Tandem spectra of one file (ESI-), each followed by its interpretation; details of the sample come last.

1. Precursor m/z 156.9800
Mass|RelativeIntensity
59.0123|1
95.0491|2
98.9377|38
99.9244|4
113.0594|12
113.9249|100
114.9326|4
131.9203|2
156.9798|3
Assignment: Reads as inorganic or metal-containing ion. Elutes at 2386 s. Energy setting: 21.5.

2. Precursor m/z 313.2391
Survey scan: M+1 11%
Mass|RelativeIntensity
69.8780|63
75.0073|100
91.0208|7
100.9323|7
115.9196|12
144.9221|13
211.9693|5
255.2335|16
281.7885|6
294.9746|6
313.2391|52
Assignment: Ion formula C18H33O4-; adduct and structure open. A better scan would help confirm this. Much of the strong signal is not assigned to this ion. Elutes at 2386 s. Energy setting: 21.5.

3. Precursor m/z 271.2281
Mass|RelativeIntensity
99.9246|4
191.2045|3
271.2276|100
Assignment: Best ion formula, uncertain: C16H31O3-. A better scan would help confirm this. Elutes at 2386 s. Energy setting: 21.5.

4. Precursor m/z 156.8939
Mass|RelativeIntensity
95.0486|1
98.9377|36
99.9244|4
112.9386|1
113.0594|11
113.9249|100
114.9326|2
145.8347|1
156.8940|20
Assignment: Reads as inorganic or metal-containing ion. The spectrum may be mixed. Elutes at 2387 s. Energy setting: 21.5.

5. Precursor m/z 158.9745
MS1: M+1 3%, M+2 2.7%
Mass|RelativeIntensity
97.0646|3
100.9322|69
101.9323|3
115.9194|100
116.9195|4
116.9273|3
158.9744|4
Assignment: Reads as inorganic or metal-containing ion. Elutes at 2387 s. Energy setting: 21.5.

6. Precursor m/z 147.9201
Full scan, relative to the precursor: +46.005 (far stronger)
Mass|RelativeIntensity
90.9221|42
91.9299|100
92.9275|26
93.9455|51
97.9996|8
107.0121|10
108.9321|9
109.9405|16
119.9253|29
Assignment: Reads as inorganic or metal-containing ion. Elutes at 2388 s. Energy setting: 21.5.

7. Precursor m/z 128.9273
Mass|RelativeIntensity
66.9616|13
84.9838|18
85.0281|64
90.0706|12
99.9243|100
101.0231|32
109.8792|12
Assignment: Reads as inorganic or metal-containing ion. A better scan would help confirm this. The spectrum may be mixed. Elutes at 2388 s. Energy setting: 21.5.

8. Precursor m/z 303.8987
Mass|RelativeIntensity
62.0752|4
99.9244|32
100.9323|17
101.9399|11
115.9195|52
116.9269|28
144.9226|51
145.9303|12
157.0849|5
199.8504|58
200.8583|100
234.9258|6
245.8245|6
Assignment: Reads as inorganic or metal-containing ion. Elutes at 2389 s. Energy setting: 21.5.

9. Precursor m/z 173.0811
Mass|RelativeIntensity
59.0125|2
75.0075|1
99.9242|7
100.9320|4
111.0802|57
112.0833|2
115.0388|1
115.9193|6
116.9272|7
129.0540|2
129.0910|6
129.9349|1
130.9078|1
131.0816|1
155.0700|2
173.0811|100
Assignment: Reads as inorganic or metal-containing ion. A better scan would help confirm this. Elutes at 2389 s. Energy setting: 21.5.

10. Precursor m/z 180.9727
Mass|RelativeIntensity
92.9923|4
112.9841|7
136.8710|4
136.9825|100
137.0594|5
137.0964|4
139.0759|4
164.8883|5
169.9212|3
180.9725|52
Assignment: Reads as inorganic or metal-containing ion. Elutes at 2389 s. Energy setting: 21.5.

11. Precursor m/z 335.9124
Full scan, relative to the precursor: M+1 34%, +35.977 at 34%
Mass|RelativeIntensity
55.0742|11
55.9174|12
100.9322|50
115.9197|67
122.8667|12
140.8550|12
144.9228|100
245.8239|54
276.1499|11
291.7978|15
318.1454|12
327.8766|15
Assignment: Reads as inorganic or metal-containing ion. Elutes at 2389 s. Energy setting: 21.5.

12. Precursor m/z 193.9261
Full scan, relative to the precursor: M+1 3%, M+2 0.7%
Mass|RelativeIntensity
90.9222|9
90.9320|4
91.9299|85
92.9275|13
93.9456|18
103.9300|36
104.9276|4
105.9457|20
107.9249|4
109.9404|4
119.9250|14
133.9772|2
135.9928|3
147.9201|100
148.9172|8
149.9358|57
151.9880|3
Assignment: Reads as inorganic or metal-containing ion. Elutes at 2390 s. Energy setting: 21.5.

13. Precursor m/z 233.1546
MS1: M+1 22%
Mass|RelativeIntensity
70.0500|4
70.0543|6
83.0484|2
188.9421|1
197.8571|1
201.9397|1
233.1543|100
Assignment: Best ion formula, uncertain: C15H21O2-. Another ion of the same compound would help confirm this. Elutes at 2391 s. Energy setting: 21.5.

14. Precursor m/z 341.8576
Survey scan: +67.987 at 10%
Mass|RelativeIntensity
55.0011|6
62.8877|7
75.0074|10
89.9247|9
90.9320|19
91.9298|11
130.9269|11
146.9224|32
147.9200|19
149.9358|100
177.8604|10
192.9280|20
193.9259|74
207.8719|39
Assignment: Reads as inorganic or metal-containing ion. Elutes at 2391 s. Energy setting: 21.5.

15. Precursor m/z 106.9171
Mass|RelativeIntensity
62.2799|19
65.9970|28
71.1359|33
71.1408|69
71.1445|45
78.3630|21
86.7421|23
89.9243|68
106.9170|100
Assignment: Reads as inorganic or metal-containing ion. A better scan would help confirm this. Elutes at 2392 s. Energy setting: 21.5.

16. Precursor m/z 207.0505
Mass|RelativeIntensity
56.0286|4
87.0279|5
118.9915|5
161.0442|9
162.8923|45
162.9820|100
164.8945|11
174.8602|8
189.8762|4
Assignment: Reads as inorganic or metal-containing ion. The spectrum may be mixed. Elutes at 2393 s. Energy setting: 21.5.

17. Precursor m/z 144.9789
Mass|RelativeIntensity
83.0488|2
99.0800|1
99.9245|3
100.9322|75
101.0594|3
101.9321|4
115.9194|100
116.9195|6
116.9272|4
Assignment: Reads as inorganic or metal-containing ion. The spectrum may be mixed. Elutes at 2393 s. Energy setting: 21.5.

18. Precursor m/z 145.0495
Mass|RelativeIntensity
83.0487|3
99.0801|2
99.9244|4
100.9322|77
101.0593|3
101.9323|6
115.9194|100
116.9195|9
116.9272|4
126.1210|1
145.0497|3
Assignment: Reads as inorganic or metal-containing ion. The spectrum may be mixed. Elutes at 2394 s. Energy setting: 21.5.

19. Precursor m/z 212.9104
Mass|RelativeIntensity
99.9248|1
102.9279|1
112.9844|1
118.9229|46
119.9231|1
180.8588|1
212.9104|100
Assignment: Reads as inorganic or metal-containing ion. Elutes at 2395 s. Energy setting: 21.5.

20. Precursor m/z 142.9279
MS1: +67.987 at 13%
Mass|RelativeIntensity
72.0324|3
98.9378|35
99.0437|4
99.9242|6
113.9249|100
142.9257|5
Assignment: Reads as inorganic or metal-containing ion. Elutes at 2395 s. Energy setting: 21.5.

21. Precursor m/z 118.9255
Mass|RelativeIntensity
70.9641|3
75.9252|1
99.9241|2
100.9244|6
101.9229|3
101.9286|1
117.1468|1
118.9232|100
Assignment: Reads as inorganic or metal-containing ion. The spectrum may be mixed. Elutes at 2396 s. Energy setting: 21.5.

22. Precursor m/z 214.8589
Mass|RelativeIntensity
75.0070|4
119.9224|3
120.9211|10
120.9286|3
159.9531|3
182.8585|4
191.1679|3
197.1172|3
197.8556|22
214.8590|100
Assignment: Reads as inorganic or metal-containing ion. Elutes at 2396 s. Energy setting: 21.5.

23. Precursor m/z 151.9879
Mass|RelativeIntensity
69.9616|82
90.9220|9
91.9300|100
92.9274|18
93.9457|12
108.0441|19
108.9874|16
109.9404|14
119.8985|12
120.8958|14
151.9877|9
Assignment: Reads as inorganic or metal-containing ion. Elutes at 2396 s. Energy setting: 21.5.

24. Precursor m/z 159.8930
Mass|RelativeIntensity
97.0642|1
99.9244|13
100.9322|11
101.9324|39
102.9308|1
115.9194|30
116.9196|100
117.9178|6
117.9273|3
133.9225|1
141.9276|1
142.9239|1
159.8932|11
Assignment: Reads as inorganic or metal-containing ion. The spectrum may be mixed. Elutes at 2396 s. Energy setting: 21.5.

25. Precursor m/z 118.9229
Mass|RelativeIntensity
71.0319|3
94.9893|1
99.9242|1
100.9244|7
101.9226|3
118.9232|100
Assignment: Reads as inorganic or metal-containing ion. A better scan would help confirm this. The spectrum may be mixed. Elutes at 2397 s. Energy setting: 21.5.

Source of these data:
Sample origin: Solanum lycopersicum
Instrument: Thermo Q Exactive Plus Orbitrap
This injection: material: roots; method: C30 reversed phase, negative mode; strain: Moneymaker; extract: isopropanol/chloroform/methanol lipid extraction; treatment: hypoxia (48 h waterlogging)
Project: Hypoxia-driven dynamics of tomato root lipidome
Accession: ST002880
